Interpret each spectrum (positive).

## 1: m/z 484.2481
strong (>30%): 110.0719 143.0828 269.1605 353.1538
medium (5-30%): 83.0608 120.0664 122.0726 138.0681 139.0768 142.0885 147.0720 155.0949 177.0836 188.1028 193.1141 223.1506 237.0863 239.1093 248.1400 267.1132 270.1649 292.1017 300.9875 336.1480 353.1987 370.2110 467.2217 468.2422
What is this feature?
Mass differences fit NH3 to 467.2217. Fragments with one fitting formula: 83.0608 C4H7N2+. Retention 151 s.

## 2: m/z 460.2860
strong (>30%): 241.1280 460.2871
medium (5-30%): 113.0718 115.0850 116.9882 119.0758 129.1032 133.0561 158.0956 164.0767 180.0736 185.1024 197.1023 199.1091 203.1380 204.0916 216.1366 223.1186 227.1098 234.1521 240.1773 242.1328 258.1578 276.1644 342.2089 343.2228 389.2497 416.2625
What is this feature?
Fragments with one fitting formula: 113.0718 C5H9N2O+. Retention 161 s.

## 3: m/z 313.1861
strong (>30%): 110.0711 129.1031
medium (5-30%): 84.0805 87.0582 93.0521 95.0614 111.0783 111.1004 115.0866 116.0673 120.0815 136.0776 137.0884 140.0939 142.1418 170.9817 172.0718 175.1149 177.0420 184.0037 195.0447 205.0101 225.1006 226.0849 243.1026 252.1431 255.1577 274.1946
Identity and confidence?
Fragments with one fitting formula: 115.0866 C5H11N2O+, 95.0614 C5H7N2+, 84.0805 C5H10N+. Retention 195 s.

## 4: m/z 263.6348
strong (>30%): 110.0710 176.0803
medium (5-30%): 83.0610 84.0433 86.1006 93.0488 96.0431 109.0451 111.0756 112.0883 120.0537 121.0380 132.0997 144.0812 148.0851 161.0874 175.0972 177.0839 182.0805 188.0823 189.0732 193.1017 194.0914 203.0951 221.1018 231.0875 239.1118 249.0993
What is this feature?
Unknown. Retention 207 s.

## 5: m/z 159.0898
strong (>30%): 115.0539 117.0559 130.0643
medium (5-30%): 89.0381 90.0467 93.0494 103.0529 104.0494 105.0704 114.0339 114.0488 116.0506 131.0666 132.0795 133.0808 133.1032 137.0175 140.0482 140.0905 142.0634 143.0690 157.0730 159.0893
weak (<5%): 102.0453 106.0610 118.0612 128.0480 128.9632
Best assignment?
Mass differences fit NH3 to 142.0634, HCN to 132.0795. Fragments with one fitting formula: 115.0539 C9H7+, 105.0704 C8H9+, 104.0494 C7H6N+, 89.0381 C7H5+. Retention 212 s.

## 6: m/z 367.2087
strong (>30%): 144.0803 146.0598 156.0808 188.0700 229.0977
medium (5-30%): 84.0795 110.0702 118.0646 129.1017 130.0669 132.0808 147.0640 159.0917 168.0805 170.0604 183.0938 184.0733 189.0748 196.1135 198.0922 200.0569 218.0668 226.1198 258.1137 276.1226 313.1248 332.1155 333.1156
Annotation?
Fragments with one fitting formula: 156.0808 C11H10N+, 144.0803 C10H10N+, 132.0808 C9H10N+, 118.0646 C8H8N+. Retention 223 s.

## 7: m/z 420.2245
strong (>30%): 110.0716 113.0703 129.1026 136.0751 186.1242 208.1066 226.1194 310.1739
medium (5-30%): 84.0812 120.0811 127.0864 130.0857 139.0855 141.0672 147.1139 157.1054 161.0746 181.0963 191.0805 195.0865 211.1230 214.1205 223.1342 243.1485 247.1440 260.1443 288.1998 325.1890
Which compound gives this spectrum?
Fragments with one fitting formula: 113.0703 C5H9N2O+, 84.0812 C5H10N+. Possible markers: 84.0812 (lysine or pipecolate immonium). Retention 228 s.

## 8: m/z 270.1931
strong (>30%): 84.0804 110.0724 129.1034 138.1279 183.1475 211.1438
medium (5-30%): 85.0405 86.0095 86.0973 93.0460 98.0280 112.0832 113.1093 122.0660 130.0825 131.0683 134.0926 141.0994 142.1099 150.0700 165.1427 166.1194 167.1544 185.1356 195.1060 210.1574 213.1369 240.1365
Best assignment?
Fragments with one fitting formula: 167.1544 C10H19N2+, 138.1279 C9H16N+, 86.0973 C5H12N+, 85.0405 C3H5N2O+, 84.0804 C5H10N+. Possible markers: 86.0973 (leucine or isoleucine immonium), 84.0804 (lysine or pipecolate immonium). Retention 229 s.

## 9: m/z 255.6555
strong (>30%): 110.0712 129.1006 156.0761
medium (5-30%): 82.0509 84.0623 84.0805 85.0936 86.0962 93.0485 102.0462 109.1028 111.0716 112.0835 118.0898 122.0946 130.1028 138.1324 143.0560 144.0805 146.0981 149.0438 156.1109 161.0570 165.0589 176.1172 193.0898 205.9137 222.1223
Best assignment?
Unassigned. Retention 230 s.

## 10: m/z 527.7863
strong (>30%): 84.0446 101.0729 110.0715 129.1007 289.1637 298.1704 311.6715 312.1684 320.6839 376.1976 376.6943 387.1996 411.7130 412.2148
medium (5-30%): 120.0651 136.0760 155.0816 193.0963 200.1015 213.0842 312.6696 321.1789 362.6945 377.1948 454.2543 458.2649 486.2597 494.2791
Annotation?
Fragments with one fitting formula: 84.0446 C4H6NO+. Possible markers: 84.0446 (glutamate or glutamine fragment). Retention 233 s.

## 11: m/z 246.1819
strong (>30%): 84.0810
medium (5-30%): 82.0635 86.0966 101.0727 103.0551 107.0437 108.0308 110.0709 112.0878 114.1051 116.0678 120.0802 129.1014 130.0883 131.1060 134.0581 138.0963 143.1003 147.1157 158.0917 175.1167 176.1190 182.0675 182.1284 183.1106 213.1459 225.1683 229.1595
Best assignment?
[M+H]+ of C11H23N3O3; a weak lead is Lysylvaline, CC(C)C(NC(=O)C(N)CCCCN)C(=O)O or something close to it. (p = 0.58). Retention 235 s.
Ranked candidates for C11H23N3O3 [M+H]+: Lysylvaline, CC(C)C(NC(=O)C(N)CCCCN)C(=O)O: 0.34; Valyllysine, CC(C)C(N)C(=O)NC(CCCCN)C(=O)O: 0.15; none of these: 0.51

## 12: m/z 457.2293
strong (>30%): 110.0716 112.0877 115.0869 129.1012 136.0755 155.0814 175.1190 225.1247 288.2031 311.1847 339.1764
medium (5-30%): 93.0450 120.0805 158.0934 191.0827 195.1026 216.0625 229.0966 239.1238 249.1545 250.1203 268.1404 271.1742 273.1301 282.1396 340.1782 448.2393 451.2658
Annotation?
Fragments with one fitting formula: 115.0869 C5H11N2O+. Retention 237 s.

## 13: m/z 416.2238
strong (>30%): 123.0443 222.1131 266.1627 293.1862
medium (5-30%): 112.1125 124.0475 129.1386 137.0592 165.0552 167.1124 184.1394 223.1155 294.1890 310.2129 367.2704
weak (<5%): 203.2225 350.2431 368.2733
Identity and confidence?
Fragments with one fitting formula: 129.1386 C7H17N2+, 112.1125 C7H14N+. Retention 239 s.

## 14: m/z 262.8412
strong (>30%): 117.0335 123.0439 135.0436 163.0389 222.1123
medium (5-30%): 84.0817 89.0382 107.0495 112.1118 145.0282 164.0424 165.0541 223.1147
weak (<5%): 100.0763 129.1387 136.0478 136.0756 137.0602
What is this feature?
Unassigned. Retention 246 s.

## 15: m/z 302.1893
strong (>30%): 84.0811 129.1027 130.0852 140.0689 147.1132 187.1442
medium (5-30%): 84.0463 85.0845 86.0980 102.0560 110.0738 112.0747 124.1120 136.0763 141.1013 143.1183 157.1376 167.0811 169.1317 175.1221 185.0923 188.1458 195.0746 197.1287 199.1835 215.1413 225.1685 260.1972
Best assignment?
Fragments with one fitting formula: 143.1183 C7H15N2O+, 124.1120 C8H14N+, 102.0560 C4H8NO2+, 84.0811 C5H10N+. Possible markers: 84.0811 (lysine or pipecolate immonium). Candidate ion formulas, none certain: C14H28N3O2S+ (score 0.24, explains 65%). Retention 250 s.

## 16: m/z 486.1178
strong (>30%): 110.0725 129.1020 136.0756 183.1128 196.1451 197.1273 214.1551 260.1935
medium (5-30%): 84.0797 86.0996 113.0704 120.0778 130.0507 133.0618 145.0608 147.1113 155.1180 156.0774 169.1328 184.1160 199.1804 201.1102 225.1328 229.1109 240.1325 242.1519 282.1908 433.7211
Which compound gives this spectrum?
Likely formula C19H23N3O10S ([M+H]+, ion C19H24N3O10S+). Likely class: Carboxylic acids and derivatives. This scan alone may not settle the call. (p = 0.90). Retention 252 s.
Ranked candidates for C19H23N3O10S [M+H]+: NC(CCC(=O)NC(CSC(=Cc1ccc(O)c(O)c1)C(=O)O)C(=O)NCC(=O)O)C(=O)O: 0.30; NC(CCC(=O)NC(CSc1c(C=CC(=O)O)ccc(O)c1O)C(=O)NCC(=O)O)C(=O)O: 0.15; none of these: 0.55

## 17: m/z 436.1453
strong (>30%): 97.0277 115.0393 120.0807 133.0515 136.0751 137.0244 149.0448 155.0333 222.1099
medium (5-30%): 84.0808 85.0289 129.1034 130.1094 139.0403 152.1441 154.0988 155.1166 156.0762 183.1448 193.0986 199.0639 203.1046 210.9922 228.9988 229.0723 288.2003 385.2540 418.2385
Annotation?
Tentative composition C17H26NO12+. This scan alone may not settle the call. (p = 0.89). Retention 253 s.

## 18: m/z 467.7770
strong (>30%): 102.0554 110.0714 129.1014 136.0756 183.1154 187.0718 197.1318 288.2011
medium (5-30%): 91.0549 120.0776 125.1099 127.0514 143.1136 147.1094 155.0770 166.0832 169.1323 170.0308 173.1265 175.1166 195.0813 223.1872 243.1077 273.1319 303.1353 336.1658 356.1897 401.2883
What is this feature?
Fragments with one fitting formula: 102.0554 C4H8NO2+, 91.0549 C7H7+. Possible markers: 91.0549 (benzyl or tropylium). Retention 254 s.

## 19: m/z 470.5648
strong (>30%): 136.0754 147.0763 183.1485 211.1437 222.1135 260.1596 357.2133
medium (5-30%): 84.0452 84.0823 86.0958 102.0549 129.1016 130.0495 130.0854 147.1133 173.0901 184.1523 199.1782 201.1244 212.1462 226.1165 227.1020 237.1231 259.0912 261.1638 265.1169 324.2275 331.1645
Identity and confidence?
Fragments with one fitting formula: 130.0495 C5H8NO3+, 102.0549 C4H8NO2+, 86.0958 C5H12N+, 84.0452 C4H6NO+. Possible markers: 86.0958 (leucine or isoleucine immonium). Retention 269 s.

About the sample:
Sample origin: Solanum tuberosum
Instrument: maXis Impact
Study design: Metabolites of potato tubers were profiled by C18 LC-MS/MS in positive mode. Six potato types with white, red or purple flesh were compared after six processing methods (raw, baked, fried, chipped, microwaved, steamed), with three replicates each.
Run details: flesh color: White; method: C18 reversed-phase, positive polarity, maXis Impact; treatment: Baked; material: potato tuber; strain: Russet Burbank
Project: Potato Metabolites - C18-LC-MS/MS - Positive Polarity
